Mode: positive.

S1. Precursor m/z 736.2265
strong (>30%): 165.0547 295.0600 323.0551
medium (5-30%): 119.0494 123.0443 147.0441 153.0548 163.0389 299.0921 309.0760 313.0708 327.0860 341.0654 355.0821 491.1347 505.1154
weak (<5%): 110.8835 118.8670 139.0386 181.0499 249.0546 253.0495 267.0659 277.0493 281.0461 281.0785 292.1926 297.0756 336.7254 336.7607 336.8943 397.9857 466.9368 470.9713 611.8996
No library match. Candidate ion formulas, none certain: C25H42N3O22+, score 0.89; C37H38NO15+, score 0.09. Top candidate: [M+H]+ of C25H41N3O22. If C25H42N3O22+: fragment formulas: 505.1154 C15H25N2O17+, 491.1347 C15H27N2O16+, 341.0654 C18H13O7+, 327.0860 C18H15O6+, 323.0551 C18H11O6+, 313.0708 C17H13O6+, 309.0760 C18H13O5+, 299.0921 C17H15O5+, 297.0756 C17H13O5+, 295.0600 C17H11O5+, 249.0546 C16H9O3+, 181.0499 C9H9O4+, 165.0547 C9H9O3+, 163.0389 C9H7O3+, 153.0548 C8H9O3+, 147.0441 C9H7O2+, 123.0443 C7H7O2+, 119.0494 C8H7O+. Elutes at 5.6 min.

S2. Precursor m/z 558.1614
strong (>30%): 153.0544 [C8H9O3+] 163.0389 [C9H7O3+] 181.0494 [C9H9O4+] 343.0812 [C18H15O7+] 371.0762 [C19H15O8+]
medium (5-30%): 167.0341 [C8H7O4+] 173.0233 311.0551 [C17H11O6+]
weak (<5%): 59.9711 115.9482 139.0386 [C7H7O3+] 145.0288 [C9H5O2+] 283.0632 411.1812
C27H28NO12+; most likely C27H24O12 as [M+NH4]+. No structure assigned. (p = 0.78). Elutes at 5.7 min.

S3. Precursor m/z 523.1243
strong (>30%): 123.0441 [C7H7O2+] 165.0547 [C9H9O3+] 251.0707 [C16H11O3+] 295.0598 [C17H11O5+] 323.0558 [C18H11O6+]
medium (5-30%): 56.9102 147.0443 [C9H7O2+] 153.0547 [C8H9O3+] 231.0290 [C12H7O5+] 233.0602 [C16H9O2+] 269.0818 [C16H13O4+] 313.0712 [C17H13O6+] 315.6684 371.0764 [C19H15O8+] 437.1871
Best ion formula, uncertain: C27H23O11+. (p = 0.79). Elutes at 5.8 min.
Structure candidates for C27H22O11 [M+H]+, most likely first: 0.34 O=C(C=Cc1ccc(O)c2c1C(C(=O)O)C(c1ccc(O)c(O)c1)O2)OC(Cc1ccc(O)cc1)C(=O)O; 0.66 other

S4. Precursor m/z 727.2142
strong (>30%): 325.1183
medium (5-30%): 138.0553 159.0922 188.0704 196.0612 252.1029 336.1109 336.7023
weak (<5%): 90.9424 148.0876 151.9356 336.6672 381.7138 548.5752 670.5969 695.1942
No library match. Candidate ion formulas, none certain: C38H35N2O13+, score 0.14. Low-mass fragments fit 159.0922 C10H11N2+, 138.0553 C7H8NO2+. Elutes at 5.8 min.

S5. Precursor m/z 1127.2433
strong (>30%): 377.0626 [C19H14NaO7+] 395.0739 [C19H16NaO8+] 575.1162
medium (5-30%): 184.0133 221.0431 [C9H10NaO5+] 313.0700 323.0551 [C18H11O6+] 337.0721 [C19H13O6+] 379.0810 1076.1555
weak (<5%): 314.8849 323.0915 [C19H15O5+] 353.7307 381.0095 [C15H9O12+] 391.6708 392.8963 406.9111 500.3727 783.9144
C56H48NaO24+; most likely C28H24O12 as [2M+Na]+. No structure assigned. This ion alone may not settle the call. (p = 0.92). Elutes at 5.8 min.

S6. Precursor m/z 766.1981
strong (>30%): 139.0389 [C7H7O3+] 181.0497 [C9H9O4+] 321.0393 519.0923 [C27H19O11+]
medium (5-30%): 135.0443 [C8H7O2+] 153.0548 [C8H9O3+] 163.0391 [C9H7O3+] 173.0237 210.0526 294.0527 295.0603 [C17H11O5+] 336.7640 339.0499 [C18H11O7+] 353.0628
weak (<5%): 86.0683 153.0660 178.0266 293.0448 [C17H9O5+] 336.7273 336.8173 551.1193 610.6384 640.7912
Best ion formula, uncertain: C37H36NO17+. (p = 0.51). Elutes at 5.9 min.

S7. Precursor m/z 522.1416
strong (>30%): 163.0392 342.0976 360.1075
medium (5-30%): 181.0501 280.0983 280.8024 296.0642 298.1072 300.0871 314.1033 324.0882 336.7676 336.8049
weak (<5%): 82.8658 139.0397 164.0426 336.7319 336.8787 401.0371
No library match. Candidate ion formulas, none certain: C27H24NO10+, score 0.15. Elutes at 5.9 min.

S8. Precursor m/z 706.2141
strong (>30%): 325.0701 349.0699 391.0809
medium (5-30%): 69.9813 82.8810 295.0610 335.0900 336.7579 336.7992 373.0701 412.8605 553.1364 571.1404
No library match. Candidate ion formulas, none certain: C36H36NO14+, score 0.54. If C36H36NO14+: fragment formulas: 571.1404 C35H23O8+, 553.1364 C28H25O12+, 391.0809 C22H15O7+, 373.0701 C22H13O6+, 349.0699 C20H13O6+, 335.0900 C20H15O5+, 325.0701 C18H13O6+, 295.0610 C17H11O5+. Elutes at 5.9 min.

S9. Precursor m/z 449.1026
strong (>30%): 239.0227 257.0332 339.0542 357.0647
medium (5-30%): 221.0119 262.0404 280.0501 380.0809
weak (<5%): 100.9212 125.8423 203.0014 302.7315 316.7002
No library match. Candidate ion formulas, none certain: C20H21N2O8S+, score 0.12. Elutes at 5.9 min.

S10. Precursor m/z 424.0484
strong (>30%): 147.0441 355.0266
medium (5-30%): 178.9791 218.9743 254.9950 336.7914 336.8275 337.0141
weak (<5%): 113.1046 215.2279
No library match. Candidate ion formulas, none certain: C21H14NO7S+, score 0.71; C13H20N3O7P2S+, score 0.10. If C21H14NO7S+: peaks explained: 355.0266 C18H11O6S+, 254.9950 C10H7O6S+, 147.0441 C9H7O2+. Elutes at 5.9 min.

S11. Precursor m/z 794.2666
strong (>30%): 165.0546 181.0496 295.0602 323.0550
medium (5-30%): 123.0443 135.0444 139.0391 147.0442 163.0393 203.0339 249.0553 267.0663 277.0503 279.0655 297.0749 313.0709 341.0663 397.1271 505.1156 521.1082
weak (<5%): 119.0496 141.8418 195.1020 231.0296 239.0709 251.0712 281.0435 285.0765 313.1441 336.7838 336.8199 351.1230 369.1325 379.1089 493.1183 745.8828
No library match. No formula scored well. Low-mass fragments fit 139.0391 C7H7O3+, 123.0443 C7H7O2+. Elutes at 6.0 min.

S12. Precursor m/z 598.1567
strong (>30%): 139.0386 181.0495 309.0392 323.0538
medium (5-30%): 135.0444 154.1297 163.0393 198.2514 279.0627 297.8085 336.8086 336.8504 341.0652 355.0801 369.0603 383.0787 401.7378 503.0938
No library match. Candidate ion formulas, none certain: C29H28NO13+, score 0.52. If C29H28NO13+: fragments: 369.0603 C19H13O8+, 355.0801 C19H15O7+, 341.0652 C18H13O7+, 323.0538 C18H11O6+, 309.0392 C17H9O6+, 181.0495 C9H9O4+, 163.0393 C9H7O3+, 139.0386 C7H7O3+, 135.0444 C8H7O2+. Elutes at 6.1 min.

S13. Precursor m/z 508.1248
strong (>30%): 163.0389 [C9H7O3+] 300.0869 346.0922 508.1217 [C21H27NNaO10S+ precursor]
medium (5-30%): 116.0534 [C5H10NS+] 189.1810 286.0716 310.0691 [C15H13NNaO5+] 328.0817 [C12H19NNaO6S+] 336.8722 336.9079 397.1184 [C15H25O10S+]
weak (<5%): 59.9729 59.9893 92.8798 177.8935 190.1220 [C12H16NO+]
Best ion formula, uncertain: C21H27NNaO10S+. (p = 0.53). Elutes at 6.2 min.

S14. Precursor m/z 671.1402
strong (>30%): 429.0976 [C25H17O7+] 455.0772 [C26H15O8+]
medium (5-30%): 135.0440 [C8H7O2+] 139.0390 [C7H7O3+] 163.0391 [C9H7O3+] 181.0497 [C9H9O4+] 187.0391 [C11H7O3+] 252.1023 267.0646 [C16H11O4+] 268.0738 [C16H12O4+•] 271.0600 [C15H11O5+] 294.0522 [C17H10O5+•] 312.0621 313.0721 [C17H13O6+] 323.0571 346.0520 419.8228 461.7595 473.0868 [C26H17O9+]
C35H27O14+; most likely C35H26O14 as [M+H]+. No structure assigned. This scan alone may not settle the call. (p = 0.88). Elutes at 6.2 min.

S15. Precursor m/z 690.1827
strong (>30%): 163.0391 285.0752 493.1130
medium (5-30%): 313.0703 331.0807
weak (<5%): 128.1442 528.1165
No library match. Candidate ion formulas, none certain: C35H32NO14+, score 0.47. Elutes at 6.3 min.

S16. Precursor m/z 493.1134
strong (>30%): 163.0390 [C9H7O3+] 285.0758 [C16H13O5+] 493.1133 [C26H21O10+ precursor]
medium (5-30%): 123.0449 [C7H7O2+] 135.0446 [C8H7O2+] 191.0347 [C10H7O4+] 271.0635 313.0703 [C17H13O6+] 331.0825 [C17H15O7+] 336.7889
weak (<5%): 50.9798 204.8929 267.0634 295.0625 297.8915 447.1103
Best ion formula, uncertain: C26H21O10+. (p = 0.82). Elutes at 6.3 min.
Structure candidates for C26H20O10 [M+H]+, most likely first: 0.05 Salvianolic acid C, O=C(C=Cc1ccc(O)c2oc(-c3ccc(O)c(O)c3)cc12)OC(Cc1ccc(O)c(O)c1)C(=O)O; 0.04 O=C(O)C=Cc1ccc(OC2Oc3ccc(C=CC(=O)O)cc3OC2c2ccc(O)c(O)c2)c(O)c1; 0.04 O=C(C=Cc1ccc2c(c1)OC(c1ccc(O)c(O)c1)C(C(=O)O)O2)OC=Cc1ccc(O)c(O)c1; 0.03 O=C(C=Cc1ccc2c(c1)OC(C(=O)O)C(c1ccc(O)c(O)c1)O2)OC=Cc1ccc(O)c(O)c1; 0.03 O=C(O)C=Cc1ccc2c(c1)OC(c1ccc(O)c(O)c1)C(c1cc(O)c(O)cc1C=CC(=O)O)O2; 0.81 other

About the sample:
Organism or sample type: Zamioculcas zamiifolia
MS platform: Orbitrap Fusion
Setting: botanical garden, adult live plants
Material: leaf
Dataset: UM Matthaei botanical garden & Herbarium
